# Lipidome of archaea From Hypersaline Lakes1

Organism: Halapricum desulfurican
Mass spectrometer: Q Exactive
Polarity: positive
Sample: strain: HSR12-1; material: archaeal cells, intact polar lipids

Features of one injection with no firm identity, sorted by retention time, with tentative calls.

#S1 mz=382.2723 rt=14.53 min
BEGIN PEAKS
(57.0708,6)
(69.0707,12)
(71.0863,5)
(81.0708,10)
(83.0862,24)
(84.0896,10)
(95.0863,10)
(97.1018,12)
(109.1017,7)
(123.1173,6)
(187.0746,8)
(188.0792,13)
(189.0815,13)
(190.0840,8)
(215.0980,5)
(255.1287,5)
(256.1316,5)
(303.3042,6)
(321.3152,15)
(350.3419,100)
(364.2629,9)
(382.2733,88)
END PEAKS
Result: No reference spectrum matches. No formula scored well. Fragments with one fitting formula: 123.1173 C9H15+, 109.1017 C8H13+, 97.1018 C7H13+, 95.0863 C7H11+, 83.0862 C6H11+, 69.0707 C5H9+.

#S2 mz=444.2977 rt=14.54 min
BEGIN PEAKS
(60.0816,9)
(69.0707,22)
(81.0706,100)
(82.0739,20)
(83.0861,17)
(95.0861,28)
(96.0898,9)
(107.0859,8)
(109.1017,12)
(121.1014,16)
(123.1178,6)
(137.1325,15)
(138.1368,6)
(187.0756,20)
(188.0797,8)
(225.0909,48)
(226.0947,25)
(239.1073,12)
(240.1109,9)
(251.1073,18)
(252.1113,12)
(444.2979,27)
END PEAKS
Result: Ion C31H39O2+, likely [M+H-H2O]+ of C31H40O3; structure open. What was isolated is the M+1 isotope of that ion. Confidence 0.77.

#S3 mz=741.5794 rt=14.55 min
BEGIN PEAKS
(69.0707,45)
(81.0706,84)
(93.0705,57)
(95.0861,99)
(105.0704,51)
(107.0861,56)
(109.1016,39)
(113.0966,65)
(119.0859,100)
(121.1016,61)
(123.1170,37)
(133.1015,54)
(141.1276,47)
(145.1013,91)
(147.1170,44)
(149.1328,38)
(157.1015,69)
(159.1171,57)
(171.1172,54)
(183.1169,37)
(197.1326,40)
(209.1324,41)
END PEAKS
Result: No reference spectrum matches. No formula scored well. Fragments with one fitting formula: 171.1172 C13H15+, 159.1171 C12H15+, 157.1015 C12H13+, 149.1328 C11H17+, 147.1170 C11H15+, 141.1276 C9H17O+, 133.1015 C10H13+, 123.1170 C9H15+, 121.1016 C9H13+, 119.0859 C9H11+, 113.0966 C7H13O+, 109.1016 C8H13+, 107.0861 C8H11+, 105.0704 C8H9+, 95.0861 C7H11+, 93.0705 C7H9+, 81.0706 C6H9+.

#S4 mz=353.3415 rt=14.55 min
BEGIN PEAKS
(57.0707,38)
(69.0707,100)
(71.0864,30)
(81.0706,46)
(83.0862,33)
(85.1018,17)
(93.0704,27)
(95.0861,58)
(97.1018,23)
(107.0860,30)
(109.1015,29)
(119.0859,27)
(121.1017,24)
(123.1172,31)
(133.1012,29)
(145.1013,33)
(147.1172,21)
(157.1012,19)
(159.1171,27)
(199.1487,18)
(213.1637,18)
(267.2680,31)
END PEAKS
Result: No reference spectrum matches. No formula scored well. Fragments with one fitting formula: 147.1172 C11H15+, 123.1172 C9H15+, 121.1017 C9H13+, 119.0859 C9H11+, 109.1015 C8H13+, 107.0860 C8H11+, 97.1018 C7H13+, 95.0861 C7H11+, 93.0704 C7H9+, 85.1018 C6H13+, 83.0862 C6H11+, 81.0706 C6H9+.

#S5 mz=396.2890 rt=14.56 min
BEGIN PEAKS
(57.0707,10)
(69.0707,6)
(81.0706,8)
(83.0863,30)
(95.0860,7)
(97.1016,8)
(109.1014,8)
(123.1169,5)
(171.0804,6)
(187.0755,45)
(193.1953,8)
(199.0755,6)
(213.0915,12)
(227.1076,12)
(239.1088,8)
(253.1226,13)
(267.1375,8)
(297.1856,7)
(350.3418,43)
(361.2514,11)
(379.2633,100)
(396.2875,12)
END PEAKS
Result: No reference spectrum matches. No formula scored well. Neutral losses: NH3 to 379.2633. Fragments with one fitting formula: 109.1014 C8H13+, 97.1016 C7H13+, 95.0860 C7H11+, 83.0863 C6H11+, 81.0706 C6H9+.

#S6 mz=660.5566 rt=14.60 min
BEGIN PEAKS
(69.0706,33) "C5H9+"
(81.0707,59) "C6H9+"
(83.0861,30) "C6H11+"
(93.0705,38) "C7H9+"
(95.0861,100) "C7H11+"
(105.0704,21) "C8H9+"
(107.0861,56) "C8H11+"
(109.1016,75) "C8H13+"
(119.0859,29) "C9H11+"
(121.1016,46) "C9H13+"
(123.1171,37) "C9H15+"
(133.1014,45) "C10H13+"
(135.1172,48) "C10H15+"
(145.1015,20) "C11H13+"
(147.1169,39) "C11H15+"
(149.1328,35) "C11H17+"
(151.1118,22) "C10H15O+"
(159.1172,22) "C12H15+"
(161.1326,32) "C12H17+"
(163.1480,19) "C12H19+"
(175.1486,22) "C13H19+"
(187.1484,20) "C14H19+"
END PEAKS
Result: Tentative composition C41H74NO5+.

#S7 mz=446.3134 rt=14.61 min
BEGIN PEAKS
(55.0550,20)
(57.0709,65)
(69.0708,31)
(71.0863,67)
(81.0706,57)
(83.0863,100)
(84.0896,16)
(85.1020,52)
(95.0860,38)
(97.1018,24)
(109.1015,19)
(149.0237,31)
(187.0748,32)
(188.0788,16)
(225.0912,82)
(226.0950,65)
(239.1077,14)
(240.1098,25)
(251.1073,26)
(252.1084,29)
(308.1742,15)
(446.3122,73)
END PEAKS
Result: Tentative composition C31H41O2+. What was isolated is the M+1 isotope of that ion. Confidence 0.86.

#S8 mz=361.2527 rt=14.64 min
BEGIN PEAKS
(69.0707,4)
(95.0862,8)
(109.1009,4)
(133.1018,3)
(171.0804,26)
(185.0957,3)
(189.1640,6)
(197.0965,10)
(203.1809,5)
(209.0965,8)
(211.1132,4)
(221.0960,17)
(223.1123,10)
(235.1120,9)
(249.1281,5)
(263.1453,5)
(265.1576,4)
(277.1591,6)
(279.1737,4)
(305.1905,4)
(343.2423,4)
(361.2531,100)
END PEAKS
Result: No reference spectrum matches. No formula scored well. Neutral losses: H2O to 343.2423, C4H8 to 305.1905. Fragments with one fitting formula: 133.1018 C10H13+, 95.0862 C7H11+, 69.0707 C5H9+.

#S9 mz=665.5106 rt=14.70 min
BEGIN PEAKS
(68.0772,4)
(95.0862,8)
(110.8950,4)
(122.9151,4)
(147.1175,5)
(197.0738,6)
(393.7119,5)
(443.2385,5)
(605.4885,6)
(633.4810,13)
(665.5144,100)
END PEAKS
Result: Composition C41H70NaO5+; not identified further. Another ion of the same compound would help confirm this.

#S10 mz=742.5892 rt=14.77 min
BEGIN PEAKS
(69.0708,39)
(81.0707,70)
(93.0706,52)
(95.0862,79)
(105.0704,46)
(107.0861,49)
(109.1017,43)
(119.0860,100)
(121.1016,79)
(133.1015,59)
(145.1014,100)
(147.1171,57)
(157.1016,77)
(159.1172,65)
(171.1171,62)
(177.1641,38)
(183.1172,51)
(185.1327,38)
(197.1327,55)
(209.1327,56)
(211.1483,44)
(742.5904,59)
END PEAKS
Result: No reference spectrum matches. No formula scored well. Fragments with one fitting formula: 159.1172 C12H15+, 157.1016 C12H13+, 147.1171 C11H15+, 145.1014 C11H13+, 133.1015 C10H13+, 121.1016 C9H13+, 119.0860 C9H11+, 109.1017 C8H13+, 107.0861 C8H11+, 105.0704 C8H9+, 95.0862 C7H11+, 93.0706 C7H9+, 81.0707 C6H9+.

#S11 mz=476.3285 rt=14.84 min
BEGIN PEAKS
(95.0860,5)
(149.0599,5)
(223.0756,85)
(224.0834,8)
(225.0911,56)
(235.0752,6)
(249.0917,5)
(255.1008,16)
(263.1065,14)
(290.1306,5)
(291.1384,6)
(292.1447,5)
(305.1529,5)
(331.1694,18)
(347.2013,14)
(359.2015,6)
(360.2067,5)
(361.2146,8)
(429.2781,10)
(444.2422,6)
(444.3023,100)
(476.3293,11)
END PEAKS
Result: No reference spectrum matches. Formula candidates: C30H42N3O2+, score 0.15. Fragments with one fitting formula: 95.0860 C7H11+.

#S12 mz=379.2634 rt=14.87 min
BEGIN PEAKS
(57.0708,7) "C4H9+"
(69.0707,7) "C5H9+"
(81.0705,4) "C6H9+"
(83.0862,21) "C6H11+"
(95.0861,5) "C7H11+"
(97.1017,6) "C7H13+"
(171.0806,7) "C12H11O+"
(187.0755,37) "C12H11O2+ loss of C14H24"
(197.0960,4)
(199.0755,5) "C13H11O2+ loss of C13H24"
(211.1115,4)
(213.0912,12) "C14H13O2+ loss of C12H22"
(223.1121,4) "C16H15O+ loss of C10H20O"
(225.1273,4)
(227.1067,9)
(239.1069,7) "C16H15O2+ loss of C10H20"
(241.1223,9)
(253.1223,13)
(267.1382,5) "C18H19O2+ loss of C8H16"
(297.1849,8)
(361.2527,12)
(379.2633,100) "precursor"
END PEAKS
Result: Tentative composition C26H35O2+. Likely class: Prenol lipids. Confidence 0.70.
Candidates, with the chance of each: CC(C)=CCCC(C)CCCC(C)=CCC1=C(C)C(=O)c2ccccc2C1=O as [M+H]+ (0.38); CC(C)=CCCC(C)=CCCC1(C)CCc2c(C)c(O)c3ccccc3c2O1 as [M+H]+ (0.05); CC(=CCC1=C(C)C(=O)c2ccccc2C1=O)CCCC(C)CCCC(C)CO as [M+H-H2O]+ (0.04); something else (0.53)

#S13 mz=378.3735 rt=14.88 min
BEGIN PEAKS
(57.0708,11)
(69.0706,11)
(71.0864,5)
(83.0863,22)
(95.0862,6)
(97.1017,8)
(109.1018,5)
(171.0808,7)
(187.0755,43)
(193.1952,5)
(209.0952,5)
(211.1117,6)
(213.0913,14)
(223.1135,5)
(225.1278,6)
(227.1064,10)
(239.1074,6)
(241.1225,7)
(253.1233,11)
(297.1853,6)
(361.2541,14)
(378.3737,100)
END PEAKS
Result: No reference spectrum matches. No formula scored well. Fragments with one fitting formula: 171.0808 C12H11O+, 109.1018 C8H13+, 97.1017 C7H13+, 95.0862 C7H11+, 83.0863 C6H11+, 69.0706 C5H9+.

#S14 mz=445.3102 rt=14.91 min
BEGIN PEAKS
(55.0552,11) "C4H7+"
(57.0708,20) "C4H9+"
(69.0707,19) "C5H9+"
(71.0863,7) "C5H11+"
(81.0706,32) "C6H9+"
(83.0863,71) "C6H11+"
(95.0862,21) "C7H11+"
(97.1018,12) "C7H13+"
(107.0859,8) "C8H11+"
(109.1017,13) "C8H13+"
(121.1015,9) "C9H13+"
(187.0756,37) "C12H11O2+"
(225.0912,72) "C15H13O2+"
(227.1067,25)
(239.1068,21)
(251.1068,29)
(259.2425,12) "C19H31+ loss of C12H10O2"
(271.2425,9) "C20H31+ loss of C11H10O2"
(307.1694,13)
(317.1899,8)
(319.1695,14)
(445.3104,100) "precursor"
END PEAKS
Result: Tentatively Menaquinone-4, CC(C)=CCCC(C)=CCCC(C)=CCCC(C)=CCC1=C(C)C(=O)c2ccccc2C1=O or a related isomer (C31H40O2, [M+H]+). Likely class: Prenol lipids. Confidence 0.60.
Candidates, with the chance of each: Menaquinone-4, CC(C)=CCCC(C)=CCCC(C)=CCCC(C)=CCC1=C(C)C(=O)c2ccccc2C1=O as [M+H]+ (0.34); CC(C)=CCCC(C)=CCCC(C)=CCCC1(C)C=Cc2c(C)c(O)c3ccccc3c2O1 as [M+H]+ (0.27); CC(C)=CCCC(C)=CCCC(C)=CCCC(C)(O)C=Cc1c(C)c(O)c2ccccc2c1O as [M+H-H2O]+ (0.05); something else (0.34)

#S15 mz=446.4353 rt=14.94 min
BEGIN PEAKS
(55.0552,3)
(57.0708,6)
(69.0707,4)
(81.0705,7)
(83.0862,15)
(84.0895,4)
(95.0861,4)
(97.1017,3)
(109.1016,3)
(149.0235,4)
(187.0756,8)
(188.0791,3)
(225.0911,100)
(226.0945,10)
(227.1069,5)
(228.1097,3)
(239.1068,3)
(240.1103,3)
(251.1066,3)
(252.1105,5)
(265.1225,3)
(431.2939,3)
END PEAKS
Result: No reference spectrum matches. No formula scored well. Fragments with one fitting formula: 83.0862 C6H11+, 81.0705 C6H9+.

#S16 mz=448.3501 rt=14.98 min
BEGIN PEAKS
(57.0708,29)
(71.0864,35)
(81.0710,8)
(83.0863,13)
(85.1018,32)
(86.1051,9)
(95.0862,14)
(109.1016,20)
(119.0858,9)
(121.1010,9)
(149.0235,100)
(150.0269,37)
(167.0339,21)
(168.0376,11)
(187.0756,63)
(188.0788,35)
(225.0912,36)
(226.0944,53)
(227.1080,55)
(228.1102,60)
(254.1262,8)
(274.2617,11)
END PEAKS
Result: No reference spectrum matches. No formula scored well. Fragments with one fitting formula: 119.0858 C9H11+, 109.1016 C8H13+, 95.0862 C7H11+, 85.1018 C6H13+, 83.0863 C6H11+.

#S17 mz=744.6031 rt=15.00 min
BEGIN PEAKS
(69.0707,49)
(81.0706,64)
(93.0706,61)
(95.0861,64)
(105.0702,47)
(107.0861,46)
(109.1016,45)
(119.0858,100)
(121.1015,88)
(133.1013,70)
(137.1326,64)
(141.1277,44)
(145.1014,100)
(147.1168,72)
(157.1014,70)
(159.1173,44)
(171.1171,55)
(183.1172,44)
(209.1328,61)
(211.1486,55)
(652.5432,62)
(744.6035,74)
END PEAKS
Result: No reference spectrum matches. No formula scored well. Fragments with one fitting formula: 171.1171 C13H15+, 159.1173 C12H15+, 145.1014 C11H13+, 141.1277 C9H17O+, 121.1015 C9H13+, 119.0858 C9H11+, 109.1016 C8H13+, 107.0861 C8H11+, 105.0702 C8H9+, 95.0861 C7H11+, 93.0706 C7H9+, 81.0706 C6H9+, 69.0707 C5H9+.

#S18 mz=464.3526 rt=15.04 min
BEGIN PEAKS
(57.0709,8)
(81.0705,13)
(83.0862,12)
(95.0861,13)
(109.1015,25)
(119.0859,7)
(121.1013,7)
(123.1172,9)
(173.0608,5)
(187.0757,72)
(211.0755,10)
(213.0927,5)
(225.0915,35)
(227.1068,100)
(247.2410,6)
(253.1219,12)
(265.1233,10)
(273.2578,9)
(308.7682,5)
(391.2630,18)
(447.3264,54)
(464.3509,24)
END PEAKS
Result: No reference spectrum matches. No formula scored well. Fragments with one fitting formula: 123.1172 C9H15+, 121.1013 C9H13+, 119.0859 C9H11+, 109.1015 C8H13+, 95.0861 C7H11+, 83.0862 C6H11+, 81.0705 C6H9+.

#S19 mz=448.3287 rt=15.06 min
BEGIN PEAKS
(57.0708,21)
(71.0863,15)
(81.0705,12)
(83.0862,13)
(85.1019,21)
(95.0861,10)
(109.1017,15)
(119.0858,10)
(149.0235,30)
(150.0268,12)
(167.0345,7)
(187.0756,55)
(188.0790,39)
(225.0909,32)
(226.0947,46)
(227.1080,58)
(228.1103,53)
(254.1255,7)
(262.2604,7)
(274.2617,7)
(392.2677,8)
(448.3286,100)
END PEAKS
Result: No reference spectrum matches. No formula scored well. Neutral losses: C4H8 to 392.2677. Fragments with one fitting formula: 149.0235 C8H5O3+, 119.0858 C9H11+, 109.1017 C8H13+, 95.0861 C7H11+, 85.1019 C6H13+, 83.0862 C6H11+, 81.0705 C6H9+, 71.0863 C5H11+. Often a marker: 149.0235 (phthalate); isomers are possible.

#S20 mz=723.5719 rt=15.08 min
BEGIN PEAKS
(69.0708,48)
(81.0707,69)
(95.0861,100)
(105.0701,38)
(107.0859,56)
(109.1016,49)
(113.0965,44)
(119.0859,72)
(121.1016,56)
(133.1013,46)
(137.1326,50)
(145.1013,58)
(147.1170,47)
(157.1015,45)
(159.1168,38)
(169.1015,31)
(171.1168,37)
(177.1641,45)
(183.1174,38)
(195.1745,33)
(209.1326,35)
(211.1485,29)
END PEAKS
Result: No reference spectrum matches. No formula scored well. Fragments with one fitting formula: 169.1015 C13H13+, 157.1015 C12H13+, 121.1016 C9H13+, 119.0859 C9H11+, 113.0965 C7H13O+, 109.1016 C8H13+, 107.0859 C8H11+, 105.0701 C8H9+, 95.0861 C7H11+, 81.0707 C6H9+.

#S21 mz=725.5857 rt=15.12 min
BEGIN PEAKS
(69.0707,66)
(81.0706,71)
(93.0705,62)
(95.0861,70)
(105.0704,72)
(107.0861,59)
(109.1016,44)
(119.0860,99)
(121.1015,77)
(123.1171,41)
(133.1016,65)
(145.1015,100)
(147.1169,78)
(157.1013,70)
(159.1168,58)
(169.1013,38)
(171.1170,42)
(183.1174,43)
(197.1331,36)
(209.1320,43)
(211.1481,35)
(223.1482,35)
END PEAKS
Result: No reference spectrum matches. No formula scored well. Fragments with one fitting formula: 145.1015 C11H13+, 133.1016 C10H13+, 123.1171 C9H15+, 121.1015 C9H13+, 119.0860 C9H11+, 109.1016 C8H13+, 107.0861 C8H11+, 105.0704 C8H9+, 95.0861 C7H11+, 93.0705 C7H9+, 81.0706 C6H9+.

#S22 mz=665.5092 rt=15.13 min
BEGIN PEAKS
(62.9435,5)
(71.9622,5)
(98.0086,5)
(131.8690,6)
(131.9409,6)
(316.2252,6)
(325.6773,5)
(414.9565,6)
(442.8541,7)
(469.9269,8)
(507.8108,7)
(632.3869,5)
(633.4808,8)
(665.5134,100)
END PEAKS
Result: Likely inorganic or metal-containing ion. Confidence 0.65.
